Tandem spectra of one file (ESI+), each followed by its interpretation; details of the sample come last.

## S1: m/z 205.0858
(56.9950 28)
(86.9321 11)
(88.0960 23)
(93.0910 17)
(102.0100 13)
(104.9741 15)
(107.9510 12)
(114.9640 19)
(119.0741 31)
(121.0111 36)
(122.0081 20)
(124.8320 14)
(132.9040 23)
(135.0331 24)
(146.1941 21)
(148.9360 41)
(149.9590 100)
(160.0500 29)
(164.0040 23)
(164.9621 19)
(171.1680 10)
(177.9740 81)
Best ion formula, uncertain: C12H13O3+. Some main peaks are unassigned, so the spectrum may be mixed. Observed at 46.6 min.

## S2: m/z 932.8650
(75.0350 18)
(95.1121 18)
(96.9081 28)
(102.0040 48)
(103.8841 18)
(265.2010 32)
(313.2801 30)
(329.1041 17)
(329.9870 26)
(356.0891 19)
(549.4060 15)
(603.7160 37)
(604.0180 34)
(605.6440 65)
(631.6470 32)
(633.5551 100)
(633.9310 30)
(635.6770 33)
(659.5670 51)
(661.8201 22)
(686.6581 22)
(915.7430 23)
Best ion formula, uncertain: C59H114NO6+. Some main peaks are unassigned, so the spectrum may be mixed. Observed at 46.6 min.

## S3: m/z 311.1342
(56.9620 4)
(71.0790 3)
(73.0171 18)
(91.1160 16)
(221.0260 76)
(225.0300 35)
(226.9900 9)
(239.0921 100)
Reads as siloxane background ion. This scan alone may not settle the call. Observed at 46.6 min.

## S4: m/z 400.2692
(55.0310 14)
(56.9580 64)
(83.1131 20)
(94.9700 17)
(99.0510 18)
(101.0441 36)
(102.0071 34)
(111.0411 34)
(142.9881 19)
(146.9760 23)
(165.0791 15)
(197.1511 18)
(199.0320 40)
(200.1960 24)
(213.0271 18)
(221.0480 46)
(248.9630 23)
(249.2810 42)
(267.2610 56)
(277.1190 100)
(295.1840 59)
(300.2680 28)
Best ion formula, uncertain: C21H38NO6+. Some main peaks are unassigned, so the spectrum may be mixed. Observed at 46.6 min.

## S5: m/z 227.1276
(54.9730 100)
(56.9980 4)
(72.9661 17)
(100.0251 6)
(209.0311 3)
Composition C12H19O4+; not identified further. This scan alone may not settle the call. Some main peaks are unassigned, so the spectrum may be mixed. Observed at 46.6 min.

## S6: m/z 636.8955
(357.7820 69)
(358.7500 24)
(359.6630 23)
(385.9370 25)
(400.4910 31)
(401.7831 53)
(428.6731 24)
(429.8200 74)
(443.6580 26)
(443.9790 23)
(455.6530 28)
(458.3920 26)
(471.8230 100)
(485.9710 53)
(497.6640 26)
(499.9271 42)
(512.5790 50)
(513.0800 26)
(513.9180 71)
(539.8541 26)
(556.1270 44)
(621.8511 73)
Reads as inorganic or metal-containing ion. Observed at 46.5 min.

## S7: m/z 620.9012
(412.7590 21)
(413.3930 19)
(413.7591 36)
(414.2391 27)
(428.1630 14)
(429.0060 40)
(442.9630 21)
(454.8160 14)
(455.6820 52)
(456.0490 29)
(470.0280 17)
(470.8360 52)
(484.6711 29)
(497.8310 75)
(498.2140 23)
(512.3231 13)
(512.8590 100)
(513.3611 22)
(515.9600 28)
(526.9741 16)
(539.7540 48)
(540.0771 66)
Reads as inorganic or metal-containing ion. Observed at 46.6 min.

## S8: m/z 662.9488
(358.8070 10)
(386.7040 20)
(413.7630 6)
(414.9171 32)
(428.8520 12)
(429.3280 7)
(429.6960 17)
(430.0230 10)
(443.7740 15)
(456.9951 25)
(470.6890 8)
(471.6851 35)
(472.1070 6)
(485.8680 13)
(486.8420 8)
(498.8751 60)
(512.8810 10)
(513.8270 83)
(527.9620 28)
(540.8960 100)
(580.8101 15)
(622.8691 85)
Reads as inorganic or metal-containing ion. Observed at 46.6 min.

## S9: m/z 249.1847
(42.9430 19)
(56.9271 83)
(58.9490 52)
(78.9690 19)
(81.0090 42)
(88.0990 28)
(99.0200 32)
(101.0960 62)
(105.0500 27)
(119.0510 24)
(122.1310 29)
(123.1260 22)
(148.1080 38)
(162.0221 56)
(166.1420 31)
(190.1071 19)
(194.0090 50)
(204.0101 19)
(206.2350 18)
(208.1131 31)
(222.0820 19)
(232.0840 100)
Not annotated. Observed at 46.6 min.

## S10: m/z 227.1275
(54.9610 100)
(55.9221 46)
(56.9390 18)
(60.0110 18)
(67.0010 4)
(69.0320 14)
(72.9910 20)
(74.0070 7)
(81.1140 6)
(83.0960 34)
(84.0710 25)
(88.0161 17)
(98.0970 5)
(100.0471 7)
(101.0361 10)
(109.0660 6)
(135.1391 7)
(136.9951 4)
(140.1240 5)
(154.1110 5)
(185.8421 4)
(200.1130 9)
Composition C12H19O4+; not identified further. This scan alone may not settle the call. Some main peaks are unassigned, so the spectrum may be mixed. Observed at 46.6 min.

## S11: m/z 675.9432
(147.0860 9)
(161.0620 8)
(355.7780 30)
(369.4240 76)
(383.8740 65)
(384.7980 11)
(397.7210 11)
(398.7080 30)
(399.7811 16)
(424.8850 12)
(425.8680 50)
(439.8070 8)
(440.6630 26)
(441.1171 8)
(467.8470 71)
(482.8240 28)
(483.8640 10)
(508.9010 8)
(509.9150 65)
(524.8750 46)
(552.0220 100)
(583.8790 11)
Reads as inorganic or metal-containing ion. Observed at 46.6 min.

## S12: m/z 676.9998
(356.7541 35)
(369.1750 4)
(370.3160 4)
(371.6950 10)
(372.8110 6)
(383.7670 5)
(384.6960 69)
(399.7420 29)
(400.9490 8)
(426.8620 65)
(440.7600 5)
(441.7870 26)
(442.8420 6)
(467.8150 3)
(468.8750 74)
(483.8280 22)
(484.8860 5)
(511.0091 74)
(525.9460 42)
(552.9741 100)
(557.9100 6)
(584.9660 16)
Reads as inorganic or metal-containing ion. Observed at 46.6 min.

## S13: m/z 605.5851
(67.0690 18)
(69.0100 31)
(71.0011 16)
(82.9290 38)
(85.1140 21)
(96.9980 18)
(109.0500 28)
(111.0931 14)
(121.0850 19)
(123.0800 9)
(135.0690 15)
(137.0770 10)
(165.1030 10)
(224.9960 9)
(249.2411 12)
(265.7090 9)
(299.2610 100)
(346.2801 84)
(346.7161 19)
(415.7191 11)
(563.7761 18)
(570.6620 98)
No annotation. Observed at 46.6 min.

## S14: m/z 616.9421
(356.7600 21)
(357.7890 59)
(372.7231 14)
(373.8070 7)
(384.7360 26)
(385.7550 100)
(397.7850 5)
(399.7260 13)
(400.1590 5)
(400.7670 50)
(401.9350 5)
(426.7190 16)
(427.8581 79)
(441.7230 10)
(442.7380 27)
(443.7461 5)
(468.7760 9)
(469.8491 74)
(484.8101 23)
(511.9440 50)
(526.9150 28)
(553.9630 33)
Reads as inorganic or metal-containing ion. Observed at 46.5 min.

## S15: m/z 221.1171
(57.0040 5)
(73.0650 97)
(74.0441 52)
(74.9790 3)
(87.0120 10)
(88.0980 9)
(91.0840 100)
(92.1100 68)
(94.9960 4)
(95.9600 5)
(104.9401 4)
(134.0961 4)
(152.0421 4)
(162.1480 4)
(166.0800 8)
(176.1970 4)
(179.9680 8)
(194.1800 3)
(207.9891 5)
Best ion formula, uncertain: C13H17O3+. Some main peaks are unassigned, so the spectrum may be mixed. Observed at 46.6 min.

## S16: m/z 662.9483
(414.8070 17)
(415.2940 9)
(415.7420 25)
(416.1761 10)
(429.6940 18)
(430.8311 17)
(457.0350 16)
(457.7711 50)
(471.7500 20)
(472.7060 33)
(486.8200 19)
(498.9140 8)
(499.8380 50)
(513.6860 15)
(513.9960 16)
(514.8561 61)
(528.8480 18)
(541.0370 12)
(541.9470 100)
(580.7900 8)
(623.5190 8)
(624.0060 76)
Reads as inorganic or metal-containing ion. Observed at 46.6 min.

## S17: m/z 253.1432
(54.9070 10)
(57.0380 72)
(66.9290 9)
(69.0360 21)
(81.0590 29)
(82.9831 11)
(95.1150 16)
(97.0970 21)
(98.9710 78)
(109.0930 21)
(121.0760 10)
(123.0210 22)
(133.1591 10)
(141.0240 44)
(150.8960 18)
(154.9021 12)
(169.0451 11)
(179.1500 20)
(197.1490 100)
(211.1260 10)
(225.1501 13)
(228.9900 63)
No confident match or formula. Observed at 46.6 min.

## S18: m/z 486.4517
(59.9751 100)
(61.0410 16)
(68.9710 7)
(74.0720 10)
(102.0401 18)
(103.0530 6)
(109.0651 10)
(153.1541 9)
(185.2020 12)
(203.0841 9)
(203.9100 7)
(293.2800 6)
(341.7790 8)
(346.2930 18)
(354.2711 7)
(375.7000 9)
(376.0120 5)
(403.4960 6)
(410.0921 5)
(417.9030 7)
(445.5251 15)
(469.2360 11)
Best ion formula, uncertain: C29H60NO4+. Some main peaks are unassigned, so the spectrum may be mixed. Observed at 46.6 min.

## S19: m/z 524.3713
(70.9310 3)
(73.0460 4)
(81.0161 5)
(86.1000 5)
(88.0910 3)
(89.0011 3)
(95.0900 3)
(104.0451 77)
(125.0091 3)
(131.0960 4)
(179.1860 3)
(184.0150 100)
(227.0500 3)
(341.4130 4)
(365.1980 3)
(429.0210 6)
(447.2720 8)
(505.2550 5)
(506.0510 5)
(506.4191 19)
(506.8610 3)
Best ion formula, uncertain: C26H55NO7P+. This scan alone may not settle the call. Observed at 46.6 min.
Annotated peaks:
184.0150 C7H7NO3P+

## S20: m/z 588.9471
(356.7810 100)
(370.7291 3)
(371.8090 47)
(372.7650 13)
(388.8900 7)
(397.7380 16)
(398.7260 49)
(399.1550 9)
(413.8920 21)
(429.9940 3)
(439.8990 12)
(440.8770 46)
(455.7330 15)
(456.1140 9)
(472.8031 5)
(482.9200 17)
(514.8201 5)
Reads as inorganic or metal-containing ion. Observed at 46.6 min.

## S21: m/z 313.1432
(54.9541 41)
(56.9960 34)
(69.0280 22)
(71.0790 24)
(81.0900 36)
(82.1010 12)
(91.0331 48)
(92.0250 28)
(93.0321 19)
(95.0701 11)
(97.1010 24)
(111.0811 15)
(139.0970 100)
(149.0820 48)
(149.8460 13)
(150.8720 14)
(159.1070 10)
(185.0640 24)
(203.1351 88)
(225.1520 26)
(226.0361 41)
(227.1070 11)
No confident match or formula. Observed at 46.6 min.

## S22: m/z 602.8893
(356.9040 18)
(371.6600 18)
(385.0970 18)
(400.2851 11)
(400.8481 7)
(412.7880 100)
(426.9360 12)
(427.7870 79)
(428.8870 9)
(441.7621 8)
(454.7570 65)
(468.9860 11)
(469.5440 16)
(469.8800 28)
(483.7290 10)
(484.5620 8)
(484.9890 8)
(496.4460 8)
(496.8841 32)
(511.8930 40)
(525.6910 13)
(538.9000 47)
Reads as inorganic or metal-containing ion. Observed at 46.5 min.

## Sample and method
Organism or sample type: Homo sapiens
Instrument: Orbitrap Eclipse
Preparation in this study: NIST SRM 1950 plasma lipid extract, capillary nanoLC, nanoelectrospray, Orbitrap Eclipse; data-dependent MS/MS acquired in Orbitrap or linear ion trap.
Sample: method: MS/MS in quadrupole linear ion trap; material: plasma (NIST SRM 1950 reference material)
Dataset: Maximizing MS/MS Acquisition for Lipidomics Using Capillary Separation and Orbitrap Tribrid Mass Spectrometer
Tags: lipidomics, nanoLC, tribrid instrument
